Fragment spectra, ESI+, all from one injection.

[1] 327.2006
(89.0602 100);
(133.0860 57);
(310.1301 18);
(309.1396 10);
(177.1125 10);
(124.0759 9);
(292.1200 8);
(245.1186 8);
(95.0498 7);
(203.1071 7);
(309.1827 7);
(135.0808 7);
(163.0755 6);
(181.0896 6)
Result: Tentatively heptaethylene glycol, OCCOCCOCCOCCOCCOCCOCCO (C14H30O8, [M+H]+). RT 3.0 min.
Structure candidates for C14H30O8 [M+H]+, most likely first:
heptaethylene glycol, OCCOCCOCCOCCOCCOCCOCCO 62%
none of these 38%
Peaks:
89.0602: C4H9O2+
95.0498: C6H7O+
163.0755: C10H11O2+
177.1125: C8H17O4+

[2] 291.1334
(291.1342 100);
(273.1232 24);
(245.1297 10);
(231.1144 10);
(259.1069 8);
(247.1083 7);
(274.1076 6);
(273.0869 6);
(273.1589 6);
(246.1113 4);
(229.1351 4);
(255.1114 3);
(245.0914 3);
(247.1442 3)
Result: The ion is C15H19N2O4+. RT 3.3 min.

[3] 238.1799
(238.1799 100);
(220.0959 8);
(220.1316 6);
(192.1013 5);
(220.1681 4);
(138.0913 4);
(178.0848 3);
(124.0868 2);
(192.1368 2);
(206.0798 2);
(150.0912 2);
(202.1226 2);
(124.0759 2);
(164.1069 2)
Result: Ion formula probably C14H24NO2+. RT 3.3 min.

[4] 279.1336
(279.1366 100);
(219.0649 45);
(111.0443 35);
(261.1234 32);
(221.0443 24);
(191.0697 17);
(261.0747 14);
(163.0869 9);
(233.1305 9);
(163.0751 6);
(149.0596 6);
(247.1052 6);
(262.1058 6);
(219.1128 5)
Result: Mass differences fit H2O to 261.1234, C2H4O2 to 219.1128. Candidate ion formulas, none certain: C14H19N2O4+ 0.93. If right, neutral C14H18N2O4, [M+H]+. Assuming C14H19N2O4+: fragment formulas: 261.1234 C14H17N2O3+, 219.1128 C12H15N2O2+, 219.0649 C12H11O4+, 191.0697 C11H11O3+, 163.0869 C9H11N2O+, 163.0751 C10H11O2+, 149.0596 C9H9O2+, 111.0443 C6H7O2+. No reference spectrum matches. RT 2.7 min.

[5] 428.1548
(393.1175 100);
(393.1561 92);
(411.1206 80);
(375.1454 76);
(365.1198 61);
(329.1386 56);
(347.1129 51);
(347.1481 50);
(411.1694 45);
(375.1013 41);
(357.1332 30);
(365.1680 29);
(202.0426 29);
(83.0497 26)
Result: Ion C19H26NO10+, likely [M+NH4]+ of C19H22O10; structure open. RT 3.4 min.
Peaks:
83.0497: C5H7O+
347.1129: C18H19O7+ loss of CH7NO3
393.1175: C19H21O9+ loss of H2O + NH3

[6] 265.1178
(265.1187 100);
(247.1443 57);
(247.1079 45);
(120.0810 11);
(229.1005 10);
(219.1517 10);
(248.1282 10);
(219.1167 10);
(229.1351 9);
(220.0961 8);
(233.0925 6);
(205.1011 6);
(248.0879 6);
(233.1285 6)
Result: The ion is C13H17N2O4+. RT 2.9 min.

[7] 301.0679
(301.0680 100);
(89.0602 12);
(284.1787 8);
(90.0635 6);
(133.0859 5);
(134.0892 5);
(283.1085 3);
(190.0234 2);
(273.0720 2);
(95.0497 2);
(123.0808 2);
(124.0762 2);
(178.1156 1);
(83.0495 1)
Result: The ion is C14H14NaO6+. This ion alone may not settle the call. RT 3.0 min.

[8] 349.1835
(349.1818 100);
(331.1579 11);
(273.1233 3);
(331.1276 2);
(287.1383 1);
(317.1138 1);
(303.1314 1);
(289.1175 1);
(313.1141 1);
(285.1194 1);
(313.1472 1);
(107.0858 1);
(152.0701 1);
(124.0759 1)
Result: Ion formula probably C14H30NaO8+. This ion alone may not settle the call. RT 3.0 min.

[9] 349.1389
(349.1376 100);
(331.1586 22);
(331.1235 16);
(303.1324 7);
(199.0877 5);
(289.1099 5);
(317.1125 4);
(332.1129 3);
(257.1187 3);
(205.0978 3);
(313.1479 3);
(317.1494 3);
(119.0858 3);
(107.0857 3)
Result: Ion formula probably C17H21N2O6+. The call may need more than this one scan. RT 3.4 min.

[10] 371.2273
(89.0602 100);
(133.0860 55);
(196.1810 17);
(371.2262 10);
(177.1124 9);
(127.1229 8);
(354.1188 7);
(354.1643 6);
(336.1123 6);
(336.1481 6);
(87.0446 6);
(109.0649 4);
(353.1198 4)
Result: Tentatively Octaethylene glycol, OCCOCCOCCOCCOCCOCCOCCOCCO (C16H34O9, [M+H]+). RT 3.5 min.
Structure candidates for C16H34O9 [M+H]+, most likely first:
Octaethylene glycol, OCCOCCOCCOCCOCCOCCOCCOCCO 62%
none of these 38%
Peaks:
87.0446: C4H7O2+
89.0602: C4H9O2+
109.0649: C7H9O+
177.1124: C8H17O4+
371.2262: C16H35O9+ (precursor)

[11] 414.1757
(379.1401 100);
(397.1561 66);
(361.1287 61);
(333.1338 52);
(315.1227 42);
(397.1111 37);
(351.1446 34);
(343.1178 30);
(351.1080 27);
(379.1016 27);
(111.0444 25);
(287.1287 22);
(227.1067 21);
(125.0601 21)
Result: Ion formula probably C19H28NO9+. RT 3.0 min.
Peaks:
111.0444: C6H7O2+
125.0601: C7H9O2+
227.1067: C15H15O2+
287.1287: C17H19O4+
315.1227: C18H19O5+ loss of CH9NO4
333.1338: C18H21O6+ loss of CH7NO3
343.1178: C19H19O6+ loss of H9NO3
351.1080: C17H19O8+ loss of C2H9NO
351.1446: C18H23O7+ loss of CH5NO2
361.1287: C19H21O7+ loss of 2 H2O + NH3
379.1401: C19H23O8+ loss of H2O + NH3

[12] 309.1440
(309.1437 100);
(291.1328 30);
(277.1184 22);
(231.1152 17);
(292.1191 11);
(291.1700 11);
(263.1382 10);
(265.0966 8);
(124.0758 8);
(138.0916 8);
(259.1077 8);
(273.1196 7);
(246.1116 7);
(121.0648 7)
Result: The ion is C15H21N2O5+. RT 3.4 min.
Peaks:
121.0648: C8H9O+
124.0758: C7H10NO+
138.0916: C8H12NO+
259.1077: C14H15N2O3+ loss of CH6O2
277.1184: C14H17N2O4+ loss of CH4O
292.1191: C15H18NO5+ loss of NH3
309.1437: C15H21N2O5+ (precursor)

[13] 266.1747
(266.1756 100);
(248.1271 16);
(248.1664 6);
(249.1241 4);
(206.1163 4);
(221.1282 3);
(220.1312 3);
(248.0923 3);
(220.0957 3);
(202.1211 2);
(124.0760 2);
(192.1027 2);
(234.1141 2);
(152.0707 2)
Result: The ion is C15H24NO3+. A better scan would help confirm this. RT 2.7 min.

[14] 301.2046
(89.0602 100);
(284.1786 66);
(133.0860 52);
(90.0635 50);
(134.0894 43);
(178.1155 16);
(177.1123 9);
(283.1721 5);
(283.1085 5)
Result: The ion is C12H30NO7+. What was isolated is the M+1 isotope of that ion. RT 2.7 min.

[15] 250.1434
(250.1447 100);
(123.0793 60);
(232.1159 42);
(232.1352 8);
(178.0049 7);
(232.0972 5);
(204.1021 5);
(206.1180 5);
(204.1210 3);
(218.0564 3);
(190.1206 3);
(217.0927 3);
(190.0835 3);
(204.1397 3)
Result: Ion formula probably C14H20NO3+. RT 2.8 min.

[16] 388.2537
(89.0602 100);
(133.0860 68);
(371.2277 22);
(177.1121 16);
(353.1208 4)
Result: [M+NH4]+ of C16H34O9, probably Octaethylene glycol, OCCOCCOCCOCCOCCOCCOCCOCCO. RT 3.4 min.
Structure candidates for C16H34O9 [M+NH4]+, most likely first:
Octaethylene glycol, OCCOCCOCCOCCOCCOCCOCCOCCO 90%
none of these 10%
Peaks:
89.0602: C4H9O2+ (*CCOCCO)
177.1121: C8H17O4+ (*CCOCCOCCOCCO)
371.2277: C16H35O9+ loss of NH3

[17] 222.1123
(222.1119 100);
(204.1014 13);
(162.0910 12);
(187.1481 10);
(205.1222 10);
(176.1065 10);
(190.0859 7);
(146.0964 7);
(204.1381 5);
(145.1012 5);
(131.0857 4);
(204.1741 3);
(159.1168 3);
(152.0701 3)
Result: Ion C12H16NO3+, likely [M+H]+ of C12H15NO3; structure open. RT 3.0 min.
Peaks:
131.0857: C10H11+ loss of C2H5NO3
146.0964: C10H12N+ loss of C2H4O3
152.0701: C8H10NO2+ loss of C4H6O
162.0910: C10H12NO+ loss of C2H4O2
176.1065: C11H14NO+ loss of CH2O2
190.0859: C11H12NO2+ loss of CH4O
204.1014: C12H14NO2+ loss of H2O
222.1119: C12H16NO3+ (precursor)

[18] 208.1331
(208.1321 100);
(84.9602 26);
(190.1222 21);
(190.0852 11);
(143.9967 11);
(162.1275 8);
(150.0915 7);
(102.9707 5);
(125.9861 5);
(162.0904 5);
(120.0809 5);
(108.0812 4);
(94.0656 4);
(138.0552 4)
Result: Ion formula probably C12H18NO2+. RT 2.7 min.

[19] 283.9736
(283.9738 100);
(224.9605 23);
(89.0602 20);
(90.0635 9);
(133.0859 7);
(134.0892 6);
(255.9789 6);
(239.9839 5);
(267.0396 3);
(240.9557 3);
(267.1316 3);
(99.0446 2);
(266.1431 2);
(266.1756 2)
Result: Ion formula probably C11H9BrNO3+. What was isolated is the M+2 isotope of that ion. RT 2.8 min.

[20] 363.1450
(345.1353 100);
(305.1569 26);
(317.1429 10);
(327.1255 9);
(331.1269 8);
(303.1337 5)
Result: Mass differences fit H2O to 345.1353. Candidate ion formulas, none certain: C20H19N4O3+ 0.35. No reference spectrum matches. RT 3.2 min.

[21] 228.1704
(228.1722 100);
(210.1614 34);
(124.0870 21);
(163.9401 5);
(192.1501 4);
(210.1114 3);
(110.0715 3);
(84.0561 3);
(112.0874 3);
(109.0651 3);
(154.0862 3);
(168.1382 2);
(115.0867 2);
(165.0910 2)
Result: The ion is C11H22N3O2+. RT 2.8 min.

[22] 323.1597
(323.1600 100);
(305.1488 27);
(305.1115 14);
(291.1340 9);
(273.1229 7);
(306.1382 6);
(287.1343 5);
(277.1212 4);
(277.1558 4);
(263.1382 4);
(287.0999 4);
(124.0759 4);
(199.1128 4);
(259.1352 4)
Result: Ion C16H23N2O5+, likely [M+H]+ of C16H22N2O5; structure open. RT 3.2 min.
Peaks:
124.0759: C7H10NO+
199.1128: C14H15O+
273.1229: C15H17N2O3+ loss of CH6O2
277.1558: C15H21N2O3+ loss of CH2O2
291.1340: C15H19N2O4+ loss of CH4O
305.1488: C16H21N2O4+ loss of H2O
323.1600: C16H23N2O5+ (precursor)

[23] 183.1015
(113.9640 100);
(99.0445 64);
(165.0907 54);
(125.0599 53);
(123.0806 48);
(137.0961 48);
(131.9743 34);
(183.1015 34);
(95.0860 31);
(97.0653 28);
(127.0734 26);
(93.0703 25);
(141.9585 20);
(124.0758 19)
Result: Ion C10H15O3+, likely [M+H]+ of C10H14O3; structure open. RT 3.1 min.
Peaks:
93.0703: C7H9+ loss of C3H6O3
95.0860: C7H11+ loss of C3H4O3
97.0653: C6H9O+ loss of C4H6O2
99.0445: C5H7O2+ loss of C5H8O
125.0599: C7H9O2+ loss of C3H6O
137.0961: C9H13O+ loss of CH2O2
165.0907: C10H13O2+ loss of H2O
183.1015: C10H15O3+ (precursor)

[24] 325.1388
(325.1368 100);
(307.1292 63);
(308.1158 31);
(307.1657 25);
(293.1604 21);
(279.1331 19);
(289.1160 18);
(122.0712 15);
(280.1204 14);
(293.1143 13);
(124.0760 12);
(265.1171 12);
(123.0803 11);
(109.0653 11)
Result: Mass differences fit H2O to 307.1292, CH2O2 to 279.1331, C2H4O2 to 265.1171. Low-mass fragments fit 124.0760 C7H10NO+, 122.0712 C6H8N3+, 109.0653 C7H9O+. No confident formula. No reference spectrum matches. RT 2.7 min.

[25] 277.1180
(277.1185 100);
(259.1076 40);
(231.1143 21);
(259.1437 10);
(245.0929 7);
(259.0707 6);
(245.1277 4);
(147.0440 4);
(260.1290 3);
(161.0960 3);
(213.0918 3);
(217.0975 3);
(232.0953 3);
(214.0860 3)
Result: Ion C14H17N2O4+, likely [M+H]+ of C14H16N2O4; structure open. RT 3.4 min.
Peaks:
147.0440: C9H7O2+
214.0860: C13H12NO2+ loss of CH5NO2
217.0975: C12H13N2O2+ loss of C2H4O2
245.0929: C13H13N2O3+ loss of CH4O
259.1076: C14H15N2O3+ loss of H2O
277.1185: C14H17N2O4+ (precursor)

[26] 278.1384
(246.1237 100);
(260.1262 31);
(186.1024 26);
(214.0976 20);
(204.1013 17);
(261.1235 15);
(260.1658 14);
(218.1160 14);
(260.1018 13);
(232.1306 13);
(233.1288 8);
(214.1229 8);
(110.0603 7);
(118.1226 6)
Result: Low-mass fragments fit 110.0603 C6H8NO+. No confident formula. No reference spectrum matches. RT 2.7 min.

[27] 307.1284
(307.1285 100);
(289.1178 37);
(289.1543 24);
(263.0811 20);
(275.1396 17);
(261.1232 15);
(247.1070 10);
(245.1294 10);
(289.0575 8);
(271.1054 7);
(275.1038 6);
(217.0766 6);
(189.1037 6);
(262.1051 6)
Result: Ion C15H19N2O5+, likely [M+H]+ of C15H18N2O5; structure open. RT 3.4 min.
Peaks:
217.0766: C15H9N2+ loss of H10O5
245.1294: C14H17N2O2+ loss of CH2O3
247.1070: C13H15N2O3+ loss of C2H4O2
261.1232: C14H17N2O3+ loss of CH2O2
275.1038: C14H15N2O4+ loss of CH4O
289.1178: C15H17N2O4+ loss of H2O
307.1285: C15H19N2O5+ (precursor)

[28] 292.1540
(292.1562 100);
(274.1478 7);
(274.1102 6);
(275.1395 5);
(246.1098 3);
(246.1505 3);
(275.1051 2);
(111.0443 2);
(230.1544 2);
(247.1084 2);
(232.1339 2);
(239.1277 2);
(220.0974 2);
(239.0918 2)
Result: Ion formula probably C16H22NO4+. RT 2.7 min.
Structure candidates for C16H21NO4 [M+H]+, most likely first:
4-cyano-4-(3,4-dimethoxyphenyl)-5-methylhexanoic acid, COc1ccc(C(C#N)(CCC(=O)O)C(C)C)cc1OC 20%
4-cyano-4-(3,5-dimethoxyphenyl)heptanoic acid, CCCC(C#N)(CCC(=O)O)c1cc(OC)cc(OC)c1 3%
none of these 77%
Peaks:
111.0443: C6H7O2+
220.0974: C12H14NO3+ loss of C4H8O
230.1544: C15H20NO+ loss of CH2O3
232.1339: C14H18NO2+ loss of C2H4O2
239.1277: C13H19O4+ loss of C3H3N
292.1562: C16H22NO4+ (precursor)

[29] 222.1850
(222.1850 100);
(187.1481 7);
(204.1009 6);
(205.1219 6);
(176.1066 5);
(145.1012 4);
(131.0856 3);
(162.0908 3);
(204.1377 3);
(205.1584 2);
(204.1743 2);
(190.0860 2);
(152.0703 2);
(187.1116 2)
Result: The ion is C14H24NO+. RT 3.1 min.

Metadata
Source given for the study: environmental samples
MS platform: Q Exactive
Preparation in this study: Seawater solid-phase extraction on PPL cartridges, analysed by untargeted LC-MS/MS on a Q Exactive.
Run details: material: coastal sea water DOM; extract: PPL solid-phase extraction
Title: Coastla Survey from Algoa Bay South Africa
